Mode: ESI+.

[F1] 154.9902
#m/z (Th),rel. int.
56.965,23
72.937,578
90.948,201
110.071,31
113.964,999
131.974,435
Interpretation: Reads as inorganic or metal-containing ion. tR 39 s.

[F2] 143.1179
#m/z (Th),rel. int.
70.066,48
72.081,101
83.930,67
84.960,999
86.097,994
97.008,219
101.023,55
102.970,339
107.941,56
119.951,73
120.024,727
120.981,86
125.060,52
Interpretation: Ion C7H15N2O+, likely [M+H]+ of C7H14N2O; structure open. tR 38 s.

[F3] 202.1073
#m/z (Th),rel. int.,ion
57.070,31,C4H9+ (loss of C5H7NO4)
69.070,84,C5H9+ (loss of C4H7NO4)
70.029,61,C3H4NO+ (loss of C6H12O3)
72.045,91,C3H6NO+ (loss of C6H10O3)
72.081,18,
73.029,123,C3H5O2+ (loss of C6H11NO2)
85.065,33,C5H9O+ (loss of C4H7NO3)
86.096,181,C5H12N+ (loss of C4H4O4)
87.080,21,C5H11O+ (loss of C4H5NO3)
90.055,23,C3H8NO2+ (loss of C6H8O2)
95.049,109,C6H7O+ (loss of C3H9NO3)
98.023,135,C4H4NO2+ (loss of C5H12O2)
100.039,85,C4H6NO2+ (loss of C5H10O2)
100.076,20,C5H10NO+ (loss of C4H6O3)
113.060,21,C6H9O2+ (loss of C3H7NO2)
116.034,282,C4H6NO3+ (loss of C5H10O)
124.076,237,C7H10NO+ (loss of C2H6O3)
130.086,20,C6H12NO2+ (loss of C3H4O2)
131.070,21,C6H11O3+ (loss of C3H5NO)
132.102,20,C6H14NO2+ (loss of C3H2O2)
142.086,278,C7H12NO2+ (loss of C2H4O2)
156.103,29,C8H14NO2+ (loss of CH2O2)
156.138,462,
160.097,73,C7H14NO3+ (loss of C2H2O)
166.087,62,C9H12NO2+ (loss of 2 H2O)
174.112,25,C8H16NO3+ (loss of CO)
184.097,270,C9H14NO3+ (loss of H2O)
202.107,999,precursor
Interpretation: The ion is C9H16NO4+. Likely class: Organooxygen compounds. tR 33 s.

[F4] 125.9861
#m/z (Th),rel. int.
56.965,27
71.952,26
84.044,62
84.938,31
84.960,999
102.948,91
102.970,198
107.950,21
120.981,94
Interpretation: Likely calcium adduct ion: CaC3H4NO2+. tR 54 s.

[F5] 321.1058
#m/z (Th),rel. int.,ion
57.898,59,
90.124,64,
103.046,54,
153.177,58,
261.084,690,C11H14N2NaO4+ (loss of C2H4O2)
305.120,57,
321.106,999,precursor
Interpretation: Best ion formula, uncertain: C13H18N2NaO6+. A better scan would help confirm this. tR 35 s.

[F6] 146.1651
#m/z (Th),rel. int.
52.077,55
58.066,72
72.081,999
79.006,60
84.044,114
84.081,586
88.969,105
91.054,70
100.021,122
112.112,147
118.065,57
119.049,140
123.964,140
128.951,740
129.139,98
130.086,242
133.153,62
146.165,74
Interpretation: Tentatively spermidine, NCCCCNCCCN (C7H19N3, [M+H]+). Much of the strong signal is not assigned to this ion. tR 38 s.

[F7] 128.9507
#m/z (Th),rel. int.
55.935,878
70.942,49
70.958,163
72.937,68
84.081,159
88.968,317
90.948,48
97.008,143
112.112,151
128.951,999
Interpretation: Reads as inorganic or metal-containing ion. tR 80 s.

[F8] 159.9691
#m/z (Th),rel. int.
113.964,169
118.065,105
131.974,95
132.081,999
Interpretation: Reads as inorganic or metal-containing ion. A better scan would help confirm this. tR 59 s.

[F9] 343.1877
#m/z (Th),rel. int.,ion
70.065,14,
115.087,43,C5H11N2O+
130.065,326,C9H8N+
132.081,89,C9H10N+
152.082,20,
153.066,154,C7H9N2O2+ (loss of C10H14N4)
155.082,294,C7H11N2O2+ (loss of C10H12N4)
157.076,16,
159.092,14,
170.060,111,C11H8NO+ (loss of C6H15N5O)
195.087,16,
197.103,24,
283.154,78,C16H19N4O+ (loss of CH4N2O)
284.139,690,C16H18N3O2+ (loss of CH5N3)
285.142,48,
326.161,171,C17H20N5O2+ (loss of NH3)
326.900,15,
343.188,999,precursor
Interpretation: [M+H]+ of C17H22N6O2; a weak lead is NC(N)=NCCCC1NC(=O)C(Cc2c[nH]c3ccccc23)NC1=O or something close to it. Likely class: Indoles and derivatives. tR 54 s.
Possible structures for C17H22N6O2 [M+H]+ (probability): NC(N)=NCCCC1NC(=O)C(Cc2c[nH]c3ccccc23)NC1=O 56% | none of these 44%

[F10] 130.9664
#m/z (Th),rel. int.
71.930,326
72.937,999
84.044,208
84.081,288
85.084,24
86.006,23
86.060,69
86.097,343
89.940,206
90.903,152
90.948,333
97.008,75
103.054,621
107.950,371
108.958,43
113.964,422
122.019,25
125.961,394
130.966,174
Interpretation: Likely iron adduct ion: FeC2H5NO2+. tR 36 s.

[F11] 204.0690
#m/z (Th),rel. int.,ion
55.055,61,C4H7+ (loss of C4H7NO3S)
73.065,94,C4H9O+ (loss of C4H5NO2S)
74.083,59,
78.975,62,
82.065,468,C5H8N+ (loss of C3H6O3S)
84.045,263,C4H6NO+ (loss of C4H8O2S)
86.006,113,C3H4NS+ (loss of C5H10O3)
111.989,64,
126.055,462,C6H8NO2+ (loss of C2H6OS)
132.011,363,C4H6NO2S+ (loss of C4H8O)
138.055,361,C7H8NO2+ (loss of CH6OS)
140.053,387,C7H10NS+ (loss of CH2O2 + H2O)
186.058,999,C8H12NO2S+ (loss of H2O)
204.069,350,precursor
Interpretation: Ion C8H14NO3S+, likely [M+H]+ of C8H13NO3S; structure open. A better scan would help confirm this. tR 41 s.

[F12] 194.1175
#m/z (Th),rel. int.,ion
58.066,164,C3H8N+ (loss of C8H8O2)
107.049,25,
117.933,17,
135.044,648,C8H7O2+ (loss of C3H9N)
194.118,999,precursor
Interpretation: Tentatively (4-carboxyphenyl)methyl-trimethylazanium, C[N+](C)(C)Cc1ccc(C(=O)O)cc1 (C11H16NO2, [M]+). tR 66 s.
Possible structures for C11H16NO2 [M]+ (probability): (4-carboxyphenyl)methyl-trimethylazanium, C[N+](C)(C)Cc1ccc(C(=O)O)cc1 58% | (3-carboxyphenyl)methyl-trimethylazanium, C[N+](C)(C)Cc1cccc(C(=O)O)c1 6% | none of these 36%

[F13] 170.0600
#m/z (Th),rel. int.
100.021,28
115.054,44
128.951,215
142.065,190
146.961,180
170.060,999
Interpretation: The ion is C11H8NO+. May be an in-source fragment. tR 52 s.

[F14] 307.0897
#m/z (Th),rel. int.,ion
52.018,39,C3H2N+
70.065,77,C4H8N+
84.992,55,C3HO3+
174.117,61,
247.069,117,C10H12N2NaO4+ (loss of C2H4O2)
258.887,53,
277.078,60,
307.090,999,precursor
Interpretation: Best ion formula, uncertain: C12H16N2NaO6+. tR 35 s.

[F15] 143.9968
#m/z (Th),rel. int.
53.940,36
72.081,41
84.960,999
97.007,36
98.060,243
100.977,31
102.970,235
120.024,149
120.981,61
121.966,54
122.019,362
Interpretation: Reads as inorganic or metal-containing ion. A better scan would help confirm this. tR 67 s.

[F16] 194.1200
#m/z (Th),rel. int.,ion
58.066,210,C3H8N+ (loss of C8H8O2)
73.042,18,
107.049,23,C7H7O+ (loss of C4H9NO)
135.044,548,C8H7O2+ (loss of C3H9N)
136.047,30,
160.036,23,
194.117,999,precursor
Interpretation: Ion C11H16NO2+, likely [M+H]+ of C11H15NO2; structure open. tR 36 s.
Possible structures for C11H15NO2 [M+H]+ (probability): Butyl 4-aminobenzoate, CCCCOC(=O)c1ccc(N)cc1 18% | pentyl pyridine-4-carboxylate, CCCCCOC(=O)c1ccncc1 4% | none of these 78%

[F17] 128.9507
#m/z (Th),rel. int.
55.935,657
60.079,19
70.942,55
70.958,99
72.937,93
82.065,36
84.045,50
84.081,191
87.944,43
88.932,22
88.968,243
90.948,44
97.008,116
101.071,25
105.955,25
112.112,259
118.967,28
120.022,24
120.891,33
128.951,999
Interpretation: Reads as inorganic or metal-containing ion. tR 50 s.

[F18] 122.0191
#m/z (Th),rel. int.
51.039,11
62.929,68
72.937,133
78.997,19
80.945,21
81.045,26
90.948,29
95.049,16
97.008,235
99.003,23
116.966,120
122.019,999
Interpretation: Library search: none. No formula scored well. tR 53 s.

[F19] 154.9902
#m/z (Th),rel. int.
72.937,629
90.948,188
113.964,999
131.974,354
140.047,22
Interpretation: Reads as inorganic or metal-containing ion. tR 70 s.

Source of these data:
Organism: Mus musculus
Acquired on: Q Exactive
This injection: method: C18 reverse phase, positive mode, Q Exactive; social defeat: SHC; material: feces; latitude and longitude as deposited: 40.10 N, 107.25 W; time: day 48; treatment: heat-killed Mycobacterium vaccae immunization (vs vehicle); setting: chronic disruption of rhythms; strain: C57BL/6N
Dataset: ONR Primary - Stool
Keywords: GNPS, stool, sleep, metabolomics
